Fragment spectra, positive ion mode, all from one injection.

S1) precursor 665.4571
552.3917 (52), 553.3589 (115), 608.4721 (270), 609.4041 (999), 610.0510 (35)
Likely Tris(2,4-di-tert-butylphenyl)phosphate, CC(C)(C)c1ccc(OP(=O)(Oc2ccc(C(C)(C)C)cc2C(C)(C)C)Oc2ccc(C(C)(C)C)cc2C(C)(C)C)c(C(C)(C)C)c1 (C42H63O4P, [M+H]+). What was isolated is the M+2 isotope of that ion. tR 59.2 min.

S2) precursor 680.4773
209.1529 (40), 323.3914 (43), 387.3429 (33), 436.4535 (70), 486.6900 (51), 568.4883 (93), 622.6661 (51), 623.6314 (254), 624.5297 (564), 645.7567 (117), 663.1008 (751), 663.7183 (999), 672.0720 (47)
The ion is C42H67NO4P+. This ion alone may not settle the call. Much of the strong signal is not assigned to this ion. tR 59.2 min.

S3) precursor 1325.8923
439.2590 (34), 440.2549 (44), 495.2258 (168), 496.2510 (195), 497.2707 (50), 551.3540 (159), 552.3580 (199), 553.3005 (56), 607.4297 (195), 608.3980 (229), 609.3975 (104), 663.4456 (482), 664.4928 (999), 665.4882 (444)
Ion formula probably C84H127O8P2+. This ion alone may not settle the call. Much of the strong signal is not assigned to this ion. tR 59.4 min.

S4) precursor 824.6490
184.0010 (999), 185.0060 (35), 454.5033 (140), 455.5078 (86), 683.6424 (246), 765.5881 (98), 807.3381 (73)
The ion is C48H91NO7P+. This scan alone may not settle the call. tR 60.2 min.

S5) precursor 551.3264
383.1398 (116, C22H24O4P+ loss of C12H24), 439.2021 (544, C26H32O4P+ loss of C8H16), 495.2645 (999, C30H40O4P+ loss of C4H8), 496.2661 (36), 551.3278 (67, precursor)
[M+H]+ of C34H47O4P; best candidate, uncertain: bis(2,4-ditert-butylphenyl) phenyl phosphate, CC(C)(C)c1ccc(OP(=O)(Oc2ccccc2)Oc2ccc(C(C)(C)C)cc2C(C)(C)C)c(C(C)(C)C)c1. Class: Organic phosphoric acids and derivatives. tR 59.3 min.
Possible structures for C34H47O4P [M+H]+ (probability): bis(2,4-ditert-butylphenyl) phenyl phosphate, CC(C)(C)c1ccc(OP(=O)(Oc2ccccc2)Oc2ccc(C(C)(C)C)cc2C(C)(C)C)c(C(C)(C)C)c1 54%; none of these 46%

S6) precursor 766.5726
91.0535 (81, C7H7+), 93.0692 (90, C7H9+), 95.0849 (105, C7H11+), 102.1272 (539, C6H16N+), 103.1304 (148), 105.0694 (59, C8H9+), 107.0851 (63, C8H11+), 109.1006 (65, C8H13+), 119.0851 (85, C9H11+), 121.1006 (90, C9H13+), 131.0854 (42, C10H11+), 133.1008 (65, C10H13+), 135.1165 (58, C10H15+), 145.1009 (34), 147.1163 (41, C11H15+), 184.0727 (281, C5H15NO4P+), 186.0776 (33), 203.1794 (30), 280.2990 (180, C19H38N+), 361.2742 (38), 377.3031 (84, C24H41O3+), 378.2754 (203, C19H41NO4P+), 389.3038 (999, C25H41O3+), 403.3190 (54, C26H43O3+), 406.3070 (34)
Ion formula probably C44H81NO7P+. This scan alone may not settle the call. tR 59.5 min.

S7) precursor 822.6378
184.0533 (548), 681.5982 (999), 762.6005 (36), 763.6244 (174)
Ion formula probably C48H89NO7P+. This scan alone may not settle the call. tR 60.2 min.

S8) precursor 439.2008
327.0775 (353, C18H16O4P+ loss of C8H16), 328.0810 (51), 383.1399 (946, C22H24O4P+ loss of C4H8), 384.1435 (170), 439.2022 (999, precursor)
C26H32O4P+; most likely C26H31O4P as [M+H]+. No structure assigned. tR 59.4 min.
Possible structures for C26H31O4P [M+H]+ (probability): bis(4-tert-butylphenyl) phenyl phosphate, CC(C)(C)c1ccc(OP(=O)(Oc2ccccc2)Oc2ccc(C(C)(C)C)cc2)cc1 30%; bis(2-tert-butylphenyl) phenyl phosphate, CC(C)(C)c1ccccc1OP(=O)(Oc1ccccc1)Oc1ccccc1C(C)(C)C 12%; (2,4-ditert-butylphenyl) diphenyl phosphate, CC(C)(C)c1ccc(OP(=O)(Oc2ccccc2)Oc2ccccc2)c(C(C)(C)C)c1 3%; none of these 55%

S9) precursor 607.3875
383.1390 (33), 439.2014 (268, C26H32O4P+ loss of C12H24), 495.2637 (999, C30H40O4P+ loss of C8H16), 551.3267 (271, C34H48O4P+ loss of C4H8)
C38H56O4P+; most likely C38H55O4P as [M+H]+. No structure assigned. tR 60.3 min.
Possible structures for C38H55O4P [M+H]+ (probability): CC(C)(C)c1ccc(OP(=O)(Oc2ccc(C(C)(C)C)cc2C(C)(C)C)Oc2ccc(C(C)(C)C)cc2C(C)(C)C)cc1 (in silico) 16%; (2-tert-butylphenyl) bis(2,4-ditert-butylphenyl) phosphate, CC(C)(C)c1ccc(OP(=O)(Oc2ccccc2C(C)(C)C)Oc2ccc(C(C)(C)C)cc2C(C)(C)C)c(C(C)(C)C)c1 4%; none of these 80%

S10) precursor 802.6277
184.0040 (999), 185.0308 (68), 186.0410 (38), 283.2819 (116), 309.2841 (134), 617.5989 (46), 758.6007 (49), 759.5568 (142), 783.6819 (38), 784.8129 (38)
Ion formula probably C45H89NO8P+. tR 60.2 min.

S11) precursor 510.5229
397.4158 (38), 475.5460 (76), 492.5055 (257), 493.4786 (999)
Ion formula probably C33H68NO2+. This scan alone may not settle the call. Much of the strong signal is not assigned to this ion. tR 60.5 min.

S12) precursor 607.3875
383.1393 (56, C22H24O4P+), 439.2016 (362, C26H32O4P+ loss of C12H24), 495.2638 (999, C30H40O4P+ loss of C8H16), 551.3270 (174, C34H48O4P+ loss of C4H8)
C38H56O4P+; most likely C38H55O4P as [M+H]+. No structure assigned. tR 59.3 min.
Possible structures for C38H55O4P [M+H]+ (probability): CC(C)(C)c1ccc(OP(=O)(Oc2ccc(C(C)(C)C)cc2C(C)(C)C)Oc2ccc(C(C)(C)C)cc2C(C)(C)C)cc1 (in silico) 16%; (2-tert-butylphenyl) bis(2,4-ditert-butylphenyl) phosphate, CC(C)(C)c1ccc(OP(=O)(Oc2ccccc2C(C)(C)C)Oc2ccc(C(C)(C)C)cc2C(C)(C)C)c(C(C)(C)C)c1 4%; none of these 80%

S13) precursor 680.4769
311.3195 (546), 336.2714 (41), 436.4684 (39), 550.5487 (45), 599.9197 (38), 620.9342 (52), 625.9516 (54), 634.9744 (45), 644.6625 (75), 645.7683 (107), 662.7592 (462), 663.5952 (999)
The ion is C42H67NO4P+. This ion alone may not settle the call. Much of the strong signal is not assigned to this ion. tR 60.3 min.

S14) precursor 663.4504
439.2015 (136, C26H32O4P+), 495.2639 (999, C30H40O4P+ loss of C12H24), 551.3269 (758, C34H48O4P+ loss of C8H16), 607.3892 (211, C38H56O4P+ loss of C4H8)
[M+H]+ of C42H63O4P; probably Tris(2,4-di-tert-butylphenyl)phosphate, CC(C)(C)c1ccc(OP(=O)(Oc2ccc(C(C)(C)C)cc2C(C)(C)C)Oc2ccc(C(C)(C)C)cc2C(C)(C)C)c(C(C)(C)C)c1 or a near isomer. tR 60.2 min.
Possible structures for C42H63O4P [M+H]+ (probability): Tris(2,4-di-tert-butylphenyl)phosphate, CC(C)(C)c1ccc(OP(=O)(Oc2ccc(C(C)(C)C)cc2C(C)(C)C)Oc2ccc(C(C)(C)C)cc2C(C)(C)C)c(C(C)(C)C)c1 40%; tris(3,5-ditert-butylphenyl) phosphate, CC(C)(C)c1cc(OP(=O)(Oc2cc(C(C)(C)C)cc(C(C)(C)C)c2)Oc2cc(C(C)(C)C)cc(C(C)(C)C)c2)cc(C(C)(C)C)c1 4%; none of these 56%

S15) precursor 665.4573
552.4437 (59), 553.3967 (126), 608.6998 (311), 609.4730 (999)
The ion is C42H64O4P+. What was isolated is the M+2 isotope of that ion. tR 60.3 min.

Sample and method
Organism or sample type: Homo sapiens
Acquired on: LTQ Orbitrap Velos
Study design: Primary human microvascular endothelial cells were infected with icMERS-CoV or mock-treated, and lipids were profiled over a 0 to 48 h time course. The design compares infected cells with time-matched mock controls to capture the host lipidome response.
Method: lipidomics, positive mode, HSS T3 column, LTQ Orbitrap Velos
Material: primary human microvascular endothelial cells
Treatment: icMERS-CoV infection
Time: 12 h
Extract: MPLEx chloroform phase (lipids)
Title: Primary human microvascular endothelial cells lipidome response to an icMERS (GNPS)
Keywords: omics, lipidomics, MERS-CoV
Repository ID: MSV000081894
